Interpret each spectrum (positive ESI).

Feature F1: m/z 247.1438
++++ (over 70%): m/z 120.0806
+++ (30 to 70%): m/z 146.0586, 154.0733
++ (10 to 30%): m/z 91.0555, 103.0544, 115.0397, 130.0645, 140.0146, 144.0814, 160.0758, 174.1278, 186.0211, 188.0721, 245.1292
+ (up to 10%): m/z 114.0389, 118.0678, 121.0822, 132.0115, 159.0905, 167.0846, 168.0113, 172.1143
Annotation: Best ion formula, uncertain: C14H19N2O2+. (p = 0.66). RT = 170 s.
Peaks:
- m/z 174.1278 C12H16N+ (loss of C2H3NO2)
- m/z 167.0846 C13H11+ (loss of CH8N2O2)
- m/z 160.0758 C10H10NO+ (loss of C4H9NO)
- m/z 154.0733 C7H10N2O2+•
- m/z 144.0814 C10H10N+
- m/z 130.0645 C9H8N+
- m/z 120.0806 C8H10N+
- m/z 103.0544 C8H7+

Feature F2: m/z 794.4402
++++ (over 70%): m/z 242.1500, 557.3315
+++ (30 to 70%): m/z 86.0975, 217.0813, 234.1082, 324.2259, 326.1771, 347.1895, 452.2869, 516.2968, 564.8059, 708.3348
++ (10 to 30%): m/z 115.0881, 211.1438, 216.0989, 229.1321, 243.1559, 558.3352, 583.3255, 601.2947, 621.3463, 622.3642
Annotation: No annotation. RT = 199 s

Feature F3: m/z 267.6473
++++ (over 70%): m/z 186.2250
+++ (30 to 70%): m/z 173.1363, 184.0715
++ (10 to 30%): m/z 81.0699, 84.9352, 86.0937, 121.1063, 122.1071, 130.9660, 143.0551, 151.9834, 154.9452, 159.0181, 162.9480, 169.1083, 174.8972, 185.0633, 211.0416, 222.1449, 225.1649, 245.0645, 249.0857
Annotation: Not annotated. RT = 367 s

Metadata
Organism: Bacteroides dorei
Mass spectrometer: maXis
Study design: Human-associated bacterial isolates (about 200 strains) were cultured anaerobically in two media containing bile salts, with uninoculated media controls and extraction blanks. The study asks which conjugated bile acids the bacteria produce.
Run details: time: 72 h anaerobic incubation; medium: fecal culture medium with bile salts; extract: methanol; material: bacterial culture; method: polar C18 reverse phase, positive ESI, maXis Q-ToF; strain: Bacteroides dorei CL03T12C01
Project: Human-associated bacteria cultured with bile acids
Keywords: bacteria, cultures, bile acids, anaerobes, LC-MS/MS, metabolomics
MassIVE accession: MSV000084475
